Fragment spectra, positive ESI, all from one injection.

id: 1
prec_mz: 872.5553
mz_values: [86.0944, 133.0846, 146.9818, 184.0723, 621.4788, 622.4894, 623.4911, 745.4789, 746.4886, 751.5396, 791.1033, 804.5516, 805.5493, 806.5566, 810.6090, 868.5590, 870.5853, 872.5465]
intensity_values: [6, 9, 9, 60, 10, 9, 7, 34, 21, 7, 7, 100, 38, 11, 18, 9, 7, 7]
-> Tentatively the lipid PC 40:6 (C48H84NO8P, [M+K]+). Estimated probability 0.55. RT 9.7 min.

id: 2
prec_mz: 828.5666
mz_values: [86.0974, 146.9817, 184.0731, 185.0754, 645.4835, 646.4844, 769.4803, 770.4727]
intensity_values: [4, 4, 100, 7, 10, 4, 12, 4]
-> Tentative composition C45H83NO10P+. Estimated probability 0.53. RT 9.8 min.

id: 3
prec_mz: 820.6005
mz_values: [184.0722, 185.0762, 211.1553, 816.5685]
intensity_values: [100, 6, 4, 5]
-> Probably PC 36:1;O2, C44H86NO10P, as [M+H]+. Estimated probability 0.78. RT 10.5 min.

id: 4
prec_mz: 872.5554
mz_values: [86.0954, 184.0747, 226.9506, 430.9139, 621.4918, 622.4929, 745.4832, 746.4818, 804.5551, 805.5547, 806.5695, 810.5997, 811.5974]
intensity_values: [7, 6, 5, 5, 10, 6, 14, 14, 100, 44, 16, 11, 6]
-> Main product ions: 805.5547 C45H83KO7P+, 226.9506 C6H5KO5P+, 86.0954 C5H12N+. Tentative composition C48H84KNO8P+. RT 12.0 min.

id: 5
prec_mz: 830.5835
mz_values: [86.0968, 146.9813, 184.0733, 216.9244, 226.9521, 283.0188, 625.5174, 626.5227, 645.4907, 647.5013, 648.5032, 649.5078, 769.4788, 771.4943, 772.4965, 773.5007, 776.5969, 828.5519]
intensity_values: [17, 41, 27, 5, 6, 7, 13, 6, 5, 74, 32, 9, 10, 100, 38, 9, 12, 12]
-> Tentative composition C45H85NO10P+. This scan alone may not settle the call. Estimated probability 0.68. RT 12.1 min.

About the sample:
Species: Homo sapiens
MS platform: maXis
Run details: material: blood serum; clinical group: inflammatory bowel disease
Data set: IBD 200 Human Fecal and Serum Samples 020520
